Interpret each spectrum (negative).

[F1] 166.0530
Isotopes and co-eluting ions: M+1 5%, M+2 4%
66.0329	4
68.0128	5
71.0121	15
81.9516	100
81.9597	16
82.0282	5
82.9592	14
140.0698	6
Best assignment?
Reads as inorganic or metal-containing ion. Confidence 0.80. It comes off at 1599 s. Collision energy 35.

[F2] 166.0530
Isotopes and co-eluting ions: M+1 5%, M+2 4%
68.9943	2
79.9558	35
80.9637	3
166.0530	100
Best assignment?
Reads as inorganic or metal-containing ion. This scan alone may not settle the call. Confidence 0.78. It comes off at 1625 s. Collision energy 35.

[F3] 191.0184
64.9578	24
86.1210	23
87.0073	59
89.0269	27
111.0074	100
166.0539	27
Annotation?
Composition C6H7O7-; not identified further. The spectrum may be mixed. It comes off at 1609 s. Collision energy 35.

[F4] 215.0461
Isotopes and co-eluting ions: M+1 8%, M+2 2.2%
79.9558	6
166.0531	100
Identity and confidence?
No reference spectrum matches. Tentative formulas, best first: C11H7N2O3- 0.66. If right, neutral C11H8N2O3, [M-H]-. It comes off at 1619 s. Collision energy 35.

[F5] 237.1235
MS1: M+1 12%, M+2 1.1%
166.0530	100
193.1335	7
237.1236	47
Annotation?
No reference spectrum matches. Tentative formulas, best first: C12H17N2O3- 0.86. If right, neutral C12H18N2O3, [M-H]-. It comes off at 1639 s. Collision energy 35.

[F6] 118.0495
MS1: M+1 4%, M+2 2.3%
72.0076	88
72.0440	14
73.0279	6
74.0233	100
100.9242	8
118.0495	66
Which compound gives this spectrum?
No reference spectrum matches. Formula: undetermined. Losses from the precursor: CH2O2 to 72.0440, C2H6O to 72.0076. It comes off at 1622 s. Collision energy 35.

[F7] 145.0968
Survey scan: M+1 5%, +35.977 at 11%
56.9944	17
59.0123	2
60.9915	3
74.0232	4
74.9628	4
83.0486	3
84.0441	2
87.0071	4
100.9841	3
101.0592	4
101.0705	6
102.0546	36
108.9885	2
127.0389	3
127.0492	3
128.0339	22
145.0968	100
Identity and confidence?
Tentative composition C6H13N2O2-. The call may need more than this one scan. It comes off at 1632 s. Collision energy 35.

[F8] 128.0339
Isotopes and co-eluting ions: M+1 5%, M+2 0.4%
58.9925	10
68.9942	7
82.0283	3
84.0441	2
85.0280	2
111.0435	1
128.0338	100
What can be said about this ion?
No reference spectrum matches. Formula: undetermined. Losses from the precursor: HNCO to 85.0280, CO2 to 84.0441, CH2O2 to 82.0283. It comes off at 1632 s. Collision energy 35.

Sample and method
Source: Saccharomyces cerevisiae
Acquired on: Thermo Q Exactive Orbitrap
Preparation in this study: Cells washed with ammonium acetate, extracted in 80% methanol at -80C, dried and reconstituted in 50% acetonitrile; HILIC (ZIC-pHILIC, pH 9.7) on Vanquish UHPLC with Q Exactive, polarity switching, full scan 70-1000.
Medium: yeast Synthetic Complete Medium
Material: yeast cells
Extract: 80% methanol
Genotype: wild type
Project: A pathogenic role for histone H3 copper reductase activity in a yeast model of Friedreich’s Ataxia
